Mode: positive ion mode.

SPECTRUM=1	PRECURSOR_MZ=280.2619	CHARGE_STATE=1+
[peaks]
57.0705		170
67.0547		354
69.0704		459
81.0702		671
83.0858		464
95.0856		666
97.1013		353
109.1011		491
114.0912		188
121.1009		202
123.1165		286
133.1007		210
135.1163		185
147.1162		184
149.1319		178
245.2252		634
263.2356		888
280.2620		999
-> Mass differences fit NH3 to 263.2356, H2O + NH3 to 245.2252. Composition C18H34NO+; not identified further. Class: Fatty Acyls. Estimated probability 1.00. Observed at 12.9 min. CE 30.

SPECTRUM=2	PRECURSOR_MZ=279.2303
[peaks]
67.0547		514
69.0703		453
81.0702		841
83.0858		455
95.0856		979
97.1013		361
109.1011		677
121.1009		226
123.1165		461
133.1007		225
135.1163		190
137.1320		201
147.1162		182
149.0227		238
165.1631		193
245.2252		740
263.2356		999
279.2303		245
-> Composition C18H31O2+; not identified further. Estimated probability 1.00. Observed at 12.9 min. CE 30.

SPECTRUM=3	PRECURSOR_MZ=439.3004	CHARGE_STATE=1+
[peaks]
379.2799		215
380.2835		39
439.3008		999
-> Mass differences fit C2H4O2 to 379.2799. Tentative composition C23H44NaO6+. A better scan would help confirm this. Estimated probability 0.87. Observed at 13.0 min. CE 30.
Structure candidates for C23H44O6 [M+Na]+, most likely first: 2-O-[(3r)-3-(acetyloxy)octadecanoyl]-glycerol, CCCCCCCCCCCCCCCC(CC(=O)OC(CO)CO)OC(C)=O (27%); not listed (73%)

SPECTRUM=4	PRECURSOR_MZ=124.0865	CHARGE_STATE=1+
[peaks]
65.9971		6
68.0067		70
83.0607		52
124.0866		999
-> Composition C6H10N3+; not identified further. A better scan would help confirm this. Observed at 13.0 min. CE 30.

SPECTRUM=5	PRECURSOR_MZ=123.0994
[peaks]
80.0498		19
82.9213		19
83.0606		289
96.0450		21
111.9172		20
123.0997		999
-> Tentative composition C8H12N+. The selected precursor is its M+1 isotope peak. The spectrum may be mixed. Observed at 13.0 min. CE 30.

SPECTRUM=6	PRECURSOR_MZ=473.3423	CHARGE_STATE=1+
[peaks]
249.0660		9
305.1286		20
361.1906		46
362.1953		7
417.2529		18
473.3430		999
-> Tentative composition C24H50NaO7+. This ion alone may not settle the call. Observed at 13.0 min. CE 30.

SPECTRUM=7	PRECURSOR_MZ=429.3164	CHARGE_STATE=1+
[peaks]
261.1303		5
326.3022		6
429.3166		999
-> Composition C22H46NaO6+; not identified further. This ion alone may not settle the call. Observed at 13.0 min. CE 30.

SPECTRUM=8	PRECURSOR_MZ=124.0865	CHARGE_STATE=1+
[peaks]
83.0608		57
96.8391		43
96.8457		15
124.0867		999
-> Composition C6H10N3+; not identified further. A better scan would help confirm this. Observed at 13.1 min. CE 30.

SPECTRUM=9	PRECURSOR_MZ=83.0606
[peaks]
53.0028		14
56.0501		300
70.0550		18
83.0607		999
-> Mass differences fit HCN to 56.0501. C4H7N2+; most likely C4H6N2 as [M+H]+. No structure assigned. Estimated probability 0.71. Observed at 13.1 min. CE 30.
Structure candidates for C4H6N2 [M+H]+, most likely first: Fomepizole, Cc1cn[nH]c1 (23%); 4-methylimidazole, Cc1cnc[nH]1 (6%); 1-Methylimidazole, Cn1ccnc1 (5%); 2-Methylimidazole, Cc1ncc[nH]1 (4%); not listed (62%)

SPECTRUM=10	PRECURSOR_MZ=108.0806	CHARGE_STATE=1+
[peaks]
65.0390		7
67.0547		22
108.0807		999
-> Composition C7H10N+; not identified further. Estimated probability 1.00. Observed at 13.1 min. CE 30.

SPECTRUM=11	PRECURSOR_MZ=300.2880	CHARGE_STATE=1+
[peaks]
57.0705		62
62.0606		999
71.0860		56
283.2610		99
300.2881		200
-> Likely Palmitoylethanolamide, CCCCCCCCCCCCCCCC(=O)NCCO or a close isomer (C18H37NO2, [M+H]+). Class: Organonitrogen compounds. Estimated probability 0.88. Observed at 13.1 min. CE 30.
Structure candidates for C18H37NO2 [M+H]+, most likely first: Palmitoylethanolamide, CCCCCCCCCCCCCCCC(=O)NCCO (88%); not listed (12%)

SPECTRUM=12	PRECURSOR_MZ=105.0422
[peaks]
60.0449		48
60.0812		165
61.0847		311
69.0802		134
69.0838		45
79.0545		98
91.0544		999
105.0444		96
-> Unassigned. Observed at 13.2 min. CE 30.

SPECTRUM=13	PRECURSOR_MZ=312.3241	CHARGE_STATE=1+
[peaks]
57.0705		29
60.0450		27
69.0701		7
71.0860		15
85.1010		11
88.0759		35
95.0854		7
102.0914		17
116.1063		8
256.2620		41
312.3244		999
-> Mass differences fit C4H8 to 256.2620. Peaks explained: 102.0914 C5H12NO+, 88.0759 C4H10NO+, 60.0450 C2H6NO+, 57.0705 C4H9+. Composition C20H42NO+; not identified further. Class: Fatty Acyls. Estimated probability 1.00. Observed at 13.2 min. CE 30.

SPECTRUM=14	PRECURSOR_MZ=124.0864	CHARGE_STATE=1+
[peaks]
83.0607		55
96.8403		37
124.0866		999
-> Composition C6H10N3+; not identified further. A better scan would help confirm this. Estimated probability 0.94. Observed at 13.2 min. CE 30.

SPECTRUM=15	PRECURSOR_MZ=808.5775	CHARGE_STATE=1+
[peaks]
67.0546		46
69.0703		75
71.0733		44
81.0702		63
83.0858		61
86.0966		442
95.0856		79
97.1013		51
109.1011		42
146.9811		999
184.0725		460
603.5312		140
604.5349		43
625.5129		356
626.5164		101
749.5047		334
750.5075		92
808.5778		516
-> C44H84NNaO8P+; most likely C44H84NO8P as [M+Na]+. No structure assigned. Estimated probability 0.70. Observed at 13.2 min. CE 30.

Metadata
Sample origin: Homo sapiens
Material: colorectal cancer cells
Time: 72 h pyruvate deprivation
Method: positive mode, HSS T3 reversed phase
Treatment: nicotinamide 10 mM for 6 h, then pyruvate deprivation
Strain: RKO
Genotype: SIRT3 knockdown (shSIRT3)
Title: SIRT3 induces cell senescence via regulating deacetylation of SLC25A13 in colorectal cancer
